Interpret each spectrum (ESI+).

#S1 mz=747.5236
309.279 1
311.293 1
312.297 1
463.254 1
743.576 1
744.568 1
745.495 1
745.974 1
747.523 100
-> Ion formula probably C38H76NaO12+. A better scan would help confirm this. It comes off at 471 s.

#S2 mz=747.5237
311.294 1 = C20H39O2+
312.300 1
463.251 1 = C20H40NaO10+
745.507 1
747.523 100 = C38H76NaO12+ (precursor)
-> Ion formula probably C38H76NaO12+. Estimated probability 0.66. It comes off at 472 s.

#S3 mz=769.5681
87.045 2
89.060 5 = C4H9O2+
133.086 10 = C6H13O3+
177.110 5
221.142 2
309.279 3
311.295 100 = C20H39O2+
312.299 20
443.369 3
766.480 3
766.523 3
766.997 4
767.495 5
769.569 15 = C40H81O13+ (precursor)
-> C40H81O13+; most likely C40H80O13 as [M+H]+. No structure assigned. A better scan would help confirm this. Estimated probability 0.81. It comes off at 471 s.
Ranked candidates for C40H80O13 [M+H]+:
  CCCCCCCCCCCCCCCCCC(=O)OCCOCCOCCOCCOCCOCCOCCOCCOCCOCCOCCO, p=0.38
  none of these, p=0.62
